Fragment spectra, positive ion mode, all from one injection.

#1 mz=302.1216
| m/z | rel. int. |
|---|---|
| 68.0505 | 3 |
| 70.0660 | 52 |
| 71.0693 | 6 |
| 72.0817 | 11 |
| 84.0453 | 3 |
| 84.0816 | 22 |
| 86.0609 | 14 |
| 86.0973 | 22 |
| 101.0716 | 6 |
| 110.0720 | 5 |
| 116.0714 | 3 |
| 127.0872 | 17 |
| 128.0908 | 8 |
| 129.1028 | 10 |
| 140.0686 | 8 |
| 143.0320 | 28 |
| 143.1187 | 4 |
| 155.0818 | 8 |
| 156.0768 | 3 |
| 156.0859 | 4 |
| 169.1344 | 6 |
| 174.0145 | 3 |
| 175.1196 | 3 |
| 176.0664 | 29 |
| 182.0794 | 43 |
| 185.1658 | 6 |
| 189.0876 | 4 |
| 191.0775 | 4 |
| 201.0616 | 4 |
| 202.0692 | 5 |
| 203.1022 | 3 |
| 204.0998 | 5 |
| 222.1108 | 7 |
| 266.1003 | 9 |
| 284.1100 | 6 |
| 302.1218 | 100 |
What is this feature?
[M+Na]+ of C11H21NO7; a weak lead is CC(C)C(NC(C=O)C(O)C(O)C(O)CO)C(=O)O or something close to it. Confidence 0.58. Observed at 0.7 min.
Structure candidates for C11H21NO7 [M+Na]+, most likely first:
- CC(C)C(NC(C=O)C(O)C(O)C(O)CO)C(=O)O: 0.31
- CC(C)C(NC1OC(CO)C(O)C(O)C1O)C(=O)O: 0.04
- something else: 0.65
Fragment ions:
- 68.0505 C4H6N+
- 70.0660 C4H8N+
- 72.0817 C4H10N+
- 84.0453 C4H6NO+
- 84.0816 C5H10N+
- 86.0609 C4H8NO+
- 86.0973 C5H12N+
- 116.0714 C5H10NO2+
- 140.0686 C5H11NNaO2+
- 143.0320 C4H8NaO4+
- 182.0794 C7H13NNaO3+
- 202.0692 C6H13NNaO5+
- 222.1108 C10H17NNaO3+ loss of CH4O4
- 302.1218 precursor

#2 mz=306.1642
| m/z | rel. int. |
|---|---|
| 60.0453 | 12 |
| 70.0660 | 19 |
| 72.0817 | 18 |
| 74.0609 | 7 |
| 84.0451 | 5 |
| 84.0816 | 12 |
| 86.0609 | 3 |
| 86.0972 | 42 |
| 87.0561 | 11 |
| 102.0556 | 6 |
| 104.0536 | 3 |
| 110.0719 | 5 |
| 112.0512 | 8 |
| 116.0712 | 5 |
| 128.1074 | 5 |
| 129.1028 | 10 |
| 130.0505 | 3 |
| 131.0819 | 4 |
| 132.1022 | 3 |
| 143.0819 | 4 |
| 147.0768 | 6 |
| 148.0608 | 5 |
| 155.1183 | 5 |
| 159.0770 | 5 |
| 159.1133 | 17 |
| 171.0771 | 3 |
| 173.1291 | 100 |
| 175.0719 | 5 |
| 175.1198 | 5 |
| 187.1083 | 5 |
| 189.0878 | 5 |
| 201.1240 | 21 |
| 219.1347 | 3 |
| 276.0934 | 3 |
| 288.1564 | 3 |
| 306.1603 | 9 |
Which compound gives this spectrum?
Fragments with one fitting formula: 155.1183 C8H15N2O+, 129.1028 C6H13N2O+, 128.1074 C7H14NO+, 112.0512 C4H6N3O+, 110.0719 C5H8N3+, 102.0556 C4H8NO2+, 87.0561 C3H7N2O+, 86.0972 C5H12N+, 84.0816 C5H10N+, 84.0451 C4H6NO+, 74.0609 C3H8NO+, 72.0817 C4H10N+, 70.0660 C4H8N+. Observed at 0.7 min.

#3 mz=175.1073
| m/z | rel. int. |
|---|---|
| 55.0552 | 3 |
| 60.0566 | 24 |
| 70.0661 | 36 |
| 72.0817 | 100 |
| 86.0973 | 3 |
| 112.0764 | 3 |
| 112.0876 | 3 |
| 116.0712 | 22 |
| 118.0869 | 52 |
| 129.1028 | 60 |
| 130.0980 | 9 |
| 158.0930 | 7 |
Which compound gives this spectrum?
[M+H]+ of C7H14N2O3; a weak lead is Gly-Val, CC(C)C(NC(=O)CN)C(=O)O or something close to it. Class: Carboxylic acids and derivatives. Confidence 0.63. Observed at 0.9 min.
Structure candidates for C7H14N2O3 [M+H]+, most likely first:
- Gly-Val, CC(C)C(NC(=O)CN)C(=O)O: 0.32
- something else: 0.68
Fragment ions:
- 70.0661 C4H8N+
- 72.0817 C4H10N+
- 116.0712 C5H10NO2+ loss of C2H5NO
- 118.0869 C5H12NO2+ loss of C2H3NO
- 129.1028 C6H13N2O+ loss of CH2O2

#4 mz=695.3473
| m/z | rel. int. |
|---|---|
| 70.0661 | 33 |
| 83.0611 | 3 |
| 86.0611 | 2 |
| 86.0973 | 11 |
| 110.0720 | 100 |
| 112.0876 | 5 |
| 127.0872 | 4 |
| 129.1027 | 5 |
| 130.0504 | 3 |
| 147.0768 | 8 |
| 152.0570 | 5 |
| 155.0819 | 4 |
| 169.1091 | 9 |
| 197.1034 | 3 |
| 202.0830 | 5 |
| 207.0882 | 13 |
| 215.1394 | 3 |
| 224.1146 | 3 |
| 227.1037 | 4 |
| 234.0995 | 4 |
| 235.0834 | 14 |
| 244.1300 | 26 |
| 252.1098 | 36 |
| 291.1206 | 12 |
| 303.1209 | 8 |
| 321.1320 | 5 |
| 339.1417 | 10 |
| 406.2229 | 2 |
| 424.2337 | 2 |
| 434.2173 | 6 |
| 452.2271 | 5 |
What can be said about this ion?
Tentative composition C29H47N10O10+. This scan alone may not settle the call. Confidence 0.71. Observed at 1.1 min.
Fragment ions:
- 70.0661 C4H8N+
- 86.0973 C5H12N+
- 110.0720 C5H8N3+
- 112.0876 C5H10N3+
- 127.0872 C6H11N2O+
- 129.1027 C6H13N2O+
- 147.0768 C5H11N2O3+
- 152.0570 C5H6N5O+
- 169.1091 C7H13N4O+
- 202.0830 C7H12N3O4+
- 207.0882 C9H11N4O2+
- 234.0995 C10H12N5O2+
- 235.0834 C10H11N4O3+
- 244.1300 C10H18N3O4+

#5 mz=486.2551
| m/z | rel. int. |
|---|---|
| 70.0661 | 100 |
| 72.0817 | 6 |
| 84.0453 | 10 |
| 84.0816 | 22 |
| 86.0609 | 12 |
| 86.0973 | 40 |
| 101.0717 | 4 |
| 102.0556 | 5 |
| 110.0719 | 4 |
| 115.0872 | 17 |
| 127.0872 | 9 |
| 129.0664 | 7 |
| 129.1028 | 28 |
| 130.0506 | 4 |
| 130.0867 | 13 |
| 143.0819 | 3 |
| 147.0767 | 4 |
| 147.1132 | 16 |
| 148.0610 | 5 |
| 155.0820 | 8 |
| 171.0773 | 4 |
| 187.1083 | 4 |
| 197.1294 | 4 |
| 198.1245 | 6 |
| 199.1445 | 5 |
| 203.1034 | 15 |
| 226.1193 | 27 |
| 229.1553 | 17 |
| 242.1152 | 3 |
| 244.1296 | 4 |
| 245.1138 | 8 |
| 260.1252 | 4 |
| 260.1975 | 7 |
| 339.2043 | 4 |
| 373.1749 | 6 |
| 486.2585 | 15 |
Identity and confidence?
C21H36N5O8+; most likely C21H35N5O8 as [M+H]+. No structure assigned. This scan alone may not settle the call. Confidence 0.81. Observed at 1.3 min.
Fragment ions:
- 70.0661 C4H8N+
- 72.0817 C4H10N+
- 84.0453 C4H6NO+
- 84.0816 C5H10N+
- 86.0609 C4H8NO+
- 86.0973 C5H12N+
- 102.0556 C4H8NO2+
- 110.0719 C5H8N3+
- 115.0872 C5H11N2O+
- 127.0872 C6H11N2O+
- 129.0664 C5H9N2O2+
- 129.1028 C6H13N2O+
- 130.0867 C6H12NO2+
- 147.1132 C6H15N2O2+
- 148.0610 C5H10NO4+
- 155.0820 C7H11N2O2+
- 198.1245 C9H16N3O2+
- 199.1445 C10H19N2O2+
- 203.1034 C8H15N2O4+
- 226.1193 C10H16N3O3+
- 229.1553 C11H21N2O3+
- 244.1296 C10H18N3O4+
- 245.1138 C10H17N2O5+
- 260.1975 C12H26N3O3+
- 339.2043 C16H27N4O4+
- 486.2585 precursor

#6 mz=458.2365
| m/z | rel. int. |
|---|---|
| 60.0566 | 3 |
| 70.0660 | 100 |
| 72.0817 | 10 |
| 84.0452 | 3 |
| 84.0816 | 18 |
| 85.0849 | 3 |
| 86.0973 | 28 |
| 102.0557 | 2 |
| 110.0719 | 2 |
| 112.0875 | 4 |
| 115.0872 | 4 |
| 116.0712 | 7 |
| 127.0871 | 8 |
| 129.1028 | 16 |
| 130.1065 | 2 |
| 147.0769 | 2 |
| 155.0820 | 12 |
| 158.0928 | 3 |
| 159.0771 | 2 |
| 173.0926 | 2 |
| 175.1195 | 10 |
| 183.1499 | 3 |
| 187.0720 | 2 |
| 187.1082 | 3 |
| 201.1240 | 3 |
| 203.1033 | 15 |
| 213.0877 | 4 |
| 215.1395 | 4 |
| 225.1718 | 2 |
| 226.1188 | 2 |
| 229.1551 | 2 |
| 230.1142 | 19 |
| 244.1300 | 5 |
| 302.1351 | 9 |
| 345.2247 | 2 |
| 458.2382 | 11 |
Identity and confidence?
Tentative composition C18H32N7O7+. This ion alone may not settle the call. Confidence 0.67. Observed at 1.3 min.
Fragment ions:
- 70.0660 C4H8N+
- 72.0817 C4H10N+
- 84.0816 C5H10N+
- 86.0973 C5H12N+
- 115.0872 C5H11N2O+
- 116.0712 C5H10NO2+
- 127.0871 C6H11N2O+
- 129.1028 C6H13N2O+
- 155.0820 C7H11N2O2+
- 175.1195 C6H15N4O2+
- 203.1033 C8H15N2O4+
- 215.1395 C10H19N2O3+
- 230.1142 C9H16N3O4+
- 244.1300 C10H18N3O4+
- 302.1351 C12H20N3O6+
- 458.2382 precursor

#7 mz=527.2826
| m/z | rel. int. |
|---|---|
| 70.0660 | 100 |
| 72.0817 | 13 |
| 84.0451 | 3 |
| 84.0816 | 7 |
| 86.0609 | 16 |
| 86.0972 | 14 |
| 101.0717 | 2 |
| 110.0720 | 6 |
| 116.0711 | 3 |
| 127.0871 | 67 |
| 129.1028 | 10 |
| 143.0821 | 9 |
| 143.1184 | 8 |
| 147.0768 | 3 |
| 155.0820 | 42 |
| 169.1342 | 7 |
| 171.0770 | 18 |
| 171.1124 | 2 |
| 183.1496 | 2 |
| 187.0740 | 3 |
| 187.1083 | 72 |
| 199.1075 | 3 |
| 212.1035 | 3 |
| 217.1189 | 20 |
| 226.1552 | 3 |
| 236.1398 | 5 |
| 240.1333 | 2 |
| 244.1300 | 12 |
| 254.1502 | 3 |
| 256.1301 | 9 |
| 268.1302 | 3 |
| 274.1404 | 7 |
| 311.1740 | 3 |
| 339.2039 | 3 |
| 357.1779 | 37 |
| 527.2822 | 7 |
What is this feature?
C23H39N6O8+; most likely C23H38N6O8 as [M+H]+. No structure assigned. Confidence 0.84. Observed at 1.4 min.
Fragment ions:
- 70.0660 C4H8N+
- 72.0817 C4H10N+
- 84.0816 C5H10N+
- 86.0609 C4H8NO+
- 86.0972 C5H12N+
- 110.0720 C5H8N3+
- 127.0871 C6H11N2O+
- 129.1028 C6H13N2O+
- 143.0821 C6H11N2O2+
- 143.1184 C7H15N2O+
- 155.0820 C7H11N2O2+
- 169.1342 C9H17N2O+
- 171.0770 C7H11N2O3+
- 187.1083 C8H15N2O3+
- 217.1189 C9H17N2O4+
- 236.1398 C12H18N3O2+
- 244.1300 C10H18N3O4+
- 256.1301 C11H18N3O4+
- 274.1404 C11H20N3O5+
- 357.1779 C15H25N4O6+
- 527.2822 precursor

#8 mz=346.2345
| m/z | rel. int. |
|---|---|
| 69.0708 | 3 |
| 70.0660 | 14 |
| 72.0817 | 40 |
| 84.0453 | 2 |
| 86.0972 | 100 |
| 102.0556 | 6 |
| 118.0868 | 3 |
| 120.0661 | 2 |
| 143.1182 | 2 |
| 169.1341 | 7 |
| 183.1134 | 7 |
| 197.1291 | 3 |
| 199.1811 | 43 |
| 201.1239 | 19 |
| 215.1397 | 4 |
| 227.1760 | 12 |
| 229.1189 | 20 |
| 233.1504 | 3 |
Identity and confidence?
[M+H]+ of C16H31N3O5; a weak lead is Leu-Thr-Ile, CCC(C)C(NC(=O)C(NC(=O)C(N)CC(C)C)C(C)O)C(=O)O or something close to it. Class: Polypeptides. Confidence 0.51. Observed at 1.4 min.
Fragment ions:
- 70.0660 C4H8N+
- 72.0817 C4H10N+
- 86.0972 C5H12N+
- 102.0556 C4H8NO2+
- 169.1341 C9H17N2O+
- 183.1134 C9H15N2O2+
- 199.1811 C11H23N2O+
- 201.1239 C9H17N2O3+
- 215.1397 C10H19N2O3+
- 227.1760 C12H23N2O2+
- 229.1189 C10H17N2O4+

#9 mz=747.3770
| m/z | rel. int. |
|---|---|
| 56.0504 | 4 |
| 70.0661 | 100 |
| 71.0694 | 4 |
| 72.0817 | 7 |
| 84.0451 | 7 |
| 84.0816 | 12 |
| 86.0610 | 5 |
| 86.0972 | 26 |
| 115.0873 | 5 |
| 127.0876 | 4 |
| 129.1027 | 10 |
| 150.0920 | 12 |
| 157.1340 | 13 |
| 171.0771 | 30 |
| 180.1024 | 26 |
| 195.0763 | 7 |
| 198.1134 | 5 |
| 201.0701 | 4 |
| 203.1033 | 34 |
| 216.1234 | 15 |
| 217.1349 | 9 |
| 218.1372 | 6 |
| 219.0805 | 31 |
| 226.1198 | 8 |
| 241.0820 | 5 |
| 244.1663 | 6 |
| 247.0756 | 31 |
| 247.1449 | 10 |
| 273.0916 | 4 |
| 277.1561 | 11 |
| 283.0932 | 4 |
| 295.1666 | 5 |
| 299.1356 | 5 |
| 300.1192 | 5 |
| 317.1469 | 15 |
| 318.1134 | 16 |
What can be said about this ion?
Fragments with one fitting formula: 171.0771 C7H11N2O3+, 157.1340 C8H17N2O+, 150.0920 C9H12NO+, 129.1027 C6H13N2O+, 115.0873 C5H11N2O+, 86.0972 C5H12N+, 84.0816 C5H10N+, 84.0451 C4H6NO+, 72.0817 C4H10N+, 70.0661 C4H8N+. Observed at 3.7 min.

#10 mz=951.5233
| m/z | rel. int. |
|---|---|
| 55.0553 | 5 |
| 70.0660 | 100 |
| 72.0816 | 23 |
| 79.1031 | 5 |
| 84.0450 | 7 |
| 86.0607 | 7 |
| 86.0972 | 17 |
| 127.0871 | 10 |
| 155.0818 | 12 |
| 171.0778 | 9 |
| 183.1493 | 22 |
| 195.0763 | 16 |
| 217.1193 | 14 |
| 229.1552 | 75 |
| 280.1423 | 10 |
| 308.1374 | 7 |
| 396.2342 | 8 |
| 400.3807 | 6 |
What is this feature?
Fragments with one fitting formula: 127.0871 C6H11N2O+, 86.0972 C5H12N+, 86.0607 C4H8NO+, 84.0450 C4H6NO+, 72.0816 C4H10N+, 70.0660 C4H8N+. Observed at 4.2 min.

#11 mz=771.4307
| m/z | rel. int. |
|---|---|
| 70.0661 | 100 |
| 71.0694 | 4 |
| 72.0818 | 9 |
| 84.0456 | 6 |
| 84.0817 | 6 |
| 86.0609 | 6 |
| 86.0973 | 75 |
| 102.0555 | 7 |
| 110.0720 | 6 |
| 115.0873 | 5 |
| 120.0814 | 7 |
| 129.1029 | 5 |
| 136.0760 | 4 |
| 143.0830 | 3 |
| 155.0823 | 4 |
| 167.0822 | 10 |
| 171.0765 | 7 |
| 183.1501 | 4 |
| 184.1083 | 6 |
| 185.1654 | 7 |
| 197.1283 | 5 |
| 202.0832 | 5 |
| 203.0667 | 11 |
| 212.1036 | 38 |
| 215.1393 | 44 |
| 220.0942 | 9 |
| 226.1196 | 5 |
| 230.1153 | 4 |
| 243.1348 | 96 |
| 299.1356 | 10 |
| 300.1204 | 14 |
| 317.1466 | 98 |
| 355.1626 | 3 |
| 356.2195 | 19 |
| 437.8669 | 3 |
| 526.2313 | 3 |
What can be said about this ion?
Fragments with one fitting formula: 171.0765 C7H11N2O3+, 167.0822 C8H11N2O2+, 120.0814 C8H10N+, 115.0873 C5H11N2O+, 110.0720 C5H8N3+, 102.0555 C4H8NO2+, 86.0973 C5H12N+, 86.0609 C4H8NO+, 84.0817 C5H10N+, 70.0661 C4H8N+. Observed at 4.5 min.

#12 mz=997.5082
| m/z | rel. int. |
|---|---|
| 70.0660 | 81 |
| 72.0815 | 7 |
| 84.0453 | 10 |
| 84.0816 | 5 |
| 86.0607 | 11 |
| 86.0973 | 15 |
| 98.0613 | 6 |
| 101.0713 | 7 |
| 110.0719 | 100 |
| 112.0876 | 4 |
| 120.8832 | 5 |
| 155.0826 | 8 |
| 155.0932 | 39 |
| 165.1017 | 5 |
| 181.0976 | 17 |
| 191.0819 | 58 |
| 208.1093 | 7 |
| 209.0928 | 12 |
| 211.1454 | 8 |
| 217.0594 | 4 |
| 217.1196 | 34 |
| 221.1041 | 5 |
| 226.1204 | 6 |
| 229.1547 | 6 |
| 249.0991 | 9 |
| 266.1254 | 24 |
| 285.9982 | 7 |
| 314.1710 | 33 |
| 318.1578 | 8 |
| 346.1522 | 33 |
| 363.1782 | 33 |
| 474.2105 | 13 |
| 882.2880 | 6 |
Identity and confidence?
C46H69N12O13+; most likely C46H68N12O13 as [M+H]+. No structure assigned. Confidence 0.74. Observed at 4.6 min.
Fragment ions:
- 70.0660 C4H8N+
- 72.0815 C4H10N+
- 84.0453 C4H6NO+
- 84.0816 C5H10N+
- 86.0607 C4H8NO+
- 86.0973 C5H12N+
- 98.0613 C5H8NO+
- 101.0713 C4H9N2O+
- 110.0719 C5H8N3+
- 112.0876 C5H10N3+
- 155.0826 C7H11N2O2+
- 155.0932 C6H11N4O+
- 181.0976 C9H13N2O2+
- 191.0819 C10H11N2O2+
- 208.1093 C10H14N3O2+
- 209.0928 C10H13N2O3+
- 211.1454 C11H19N2O2+
- 221.1041 C10H13N4O2+
- 226.1204 C10H16N3O3+
- 229.1547 C11H21N2O3+
- 249.0991 C11H13N4O3+
- 318.1578 C15H20N5O3+

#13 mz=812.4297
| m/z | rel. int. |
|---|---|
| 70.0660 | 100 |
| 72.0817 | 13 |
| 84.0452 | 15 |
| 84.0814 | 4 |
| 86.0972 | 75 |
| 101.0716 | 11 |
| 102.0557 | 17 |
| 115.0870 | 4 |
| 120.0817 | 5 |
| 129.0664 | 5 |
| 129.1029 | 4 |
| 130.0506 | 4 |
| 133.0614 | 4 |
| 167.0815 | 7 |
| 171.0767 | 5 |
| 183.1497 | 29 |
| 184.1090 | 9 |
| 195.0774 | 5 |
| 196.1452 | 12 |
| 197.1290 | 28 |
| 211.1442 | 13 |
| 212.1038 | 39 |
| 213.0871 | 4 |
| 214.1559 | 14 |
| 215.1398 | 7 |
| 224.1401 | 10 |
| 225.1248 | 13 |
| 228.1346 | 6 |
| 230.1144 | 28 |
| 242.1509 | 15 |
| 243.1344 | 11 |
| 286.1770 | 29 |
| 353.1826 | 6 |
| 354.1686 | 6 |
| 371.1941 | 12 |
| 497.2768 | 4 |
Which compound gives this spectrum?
Fragments with one fitting formula: 129.0664 C5H9N2O2+, 102.0557 C4H8NO2+, 101.0716 C4H9N2O+, 86.0972 C5H12N+, 84.0452 C4H6NO+, 72.0817 C4H10N+, 70.0660 C4H8N+. Observed at 4.7 min.

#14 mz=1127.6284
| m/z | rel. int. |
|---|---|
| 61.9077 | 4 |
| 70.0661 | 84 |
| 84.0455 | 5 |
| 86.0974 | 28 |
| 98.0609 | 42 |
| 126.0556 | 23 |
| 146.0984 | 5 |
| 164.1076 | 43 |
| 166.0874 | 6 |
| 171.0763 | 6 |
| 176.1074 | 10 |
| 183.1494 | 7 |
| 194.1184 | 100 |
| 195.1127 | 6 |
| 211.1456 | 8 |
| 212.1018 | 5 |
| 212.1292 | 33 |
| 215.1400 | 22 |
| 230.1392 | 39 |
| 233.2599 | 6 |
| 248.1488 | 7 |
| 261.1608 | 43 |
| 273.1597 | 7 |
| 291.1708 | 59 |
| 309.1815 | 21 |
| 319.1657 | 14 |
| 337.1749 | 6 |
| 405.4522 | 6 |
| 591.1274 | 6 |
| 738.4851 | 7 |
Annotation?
Fragments with one fitting formula: 166.0874 C9H12NO2+, 164.1076 C10H14NO+, 126.0556 C6H8NO2+, 98.0609 C5H8NO+, 86.0974 C5H12N+. Observed at 5.0 min.

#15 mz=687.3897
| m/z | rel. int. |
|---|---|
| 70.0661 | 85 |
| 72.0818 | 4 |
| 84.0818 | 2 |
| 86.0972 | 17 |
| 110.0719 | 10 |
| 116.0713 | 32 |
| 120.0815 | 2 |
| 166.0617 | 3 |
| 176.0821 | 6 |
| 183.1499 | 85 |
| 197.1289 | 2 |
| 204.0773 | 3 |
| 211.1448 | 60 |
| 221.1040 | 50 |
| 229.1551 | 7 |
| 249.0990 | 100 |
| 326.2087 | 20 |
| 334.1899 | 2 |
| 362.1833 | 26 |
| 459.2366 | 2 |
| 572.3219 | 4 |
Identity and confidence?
Fragments with one fitting formula: 116.0713 C5H10NO2+, 110.0719 C5H8N3+, 86.0972 C5H12N+, 70.0661 C4H8N+. Observed at 5.5 min.

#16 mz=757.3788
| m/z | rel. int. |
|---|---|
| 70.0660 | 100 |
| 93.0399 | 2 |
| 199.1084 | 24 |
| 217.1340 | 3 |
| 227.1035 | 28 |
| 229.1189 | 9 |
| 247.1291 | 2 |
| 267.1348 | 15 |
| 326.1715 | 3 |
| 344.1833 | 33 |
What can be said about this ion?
Fragments with one fitting formula: 70.0660 C4H8N+. Formula candidates: C36H57N2O15+ (score 0.13, explains 92%). Observed at 8.1 min.

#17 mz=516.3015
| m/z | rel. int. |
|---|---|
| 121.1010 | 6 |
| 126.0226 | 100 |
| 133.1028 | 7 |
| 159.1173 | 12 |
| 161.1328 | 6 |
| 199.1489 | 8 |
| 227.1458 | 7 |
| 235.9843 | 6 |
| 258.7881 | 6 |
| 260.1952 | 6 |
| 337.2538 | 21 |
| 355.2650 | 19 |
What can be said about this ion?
Likely taurohyocholic acid, CC(CCC(=O)NCCS(=O)(=O)O)C1CCC2C3C(O)C(O)C4CC(O)CCC4(C)C3CCC12C or a close isomer (C26H45NO7S, [M+H]+). Class: Steroids and steroid derivatives. Confidence 0.73. Observed at 8.8 min.
Structure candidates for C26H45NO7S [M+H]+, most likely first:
- taurohyocholic acid, CC(CCC(=O)NCCS(=O)(=O)O)C1CCC2C3C(O)C(O)C4CC(O)CCC4(C)C3CCC12C: 0.10
- CC(CCC(=O)NCCS(=O)(=O)O)C1CCC2C3(O)CCC4CC(O)CCC4(C)C3CC(O)C12C: 0.06
- something else: 0.84
Fragment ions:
- 121.1010 C9H13+
- 126.0226 C2H8NO3S+
- 159.1173 C12H15+
- 161.1328 C12H17+
- 199.1489 C15H19+
- 337.2538 C24H33O+
- 355.2650 C24H35O2+

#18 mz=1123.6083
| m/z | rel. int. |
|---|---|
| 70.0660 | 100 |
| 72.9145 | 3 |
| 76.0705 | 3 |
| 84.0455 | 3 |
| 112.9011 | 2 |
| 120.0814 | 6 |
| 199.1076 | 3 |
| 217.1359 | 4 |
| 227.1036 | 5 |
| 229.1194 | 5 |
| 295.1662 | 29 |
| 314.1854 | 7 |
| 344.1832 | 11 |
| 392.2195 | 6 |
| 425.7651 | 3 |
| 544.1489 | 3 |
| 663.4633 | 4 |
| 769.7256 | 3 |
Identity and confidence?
Fragments with one fitting formula: 120.0814 C8H10N+, 70.0660 C4H8N+. Observed at 9.5 min.

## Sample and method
Species: Bifidobacterium longum
Acquired on: Q Exactive
Extract: methanol-water 1:1
Strain: ATCC 15697
Treatment: no chemical mixture (control)
Method: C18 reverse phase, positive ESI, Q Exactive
Time: 6 h
Data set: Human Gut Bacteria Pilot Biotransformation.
Tags: biotransformation, hamburger
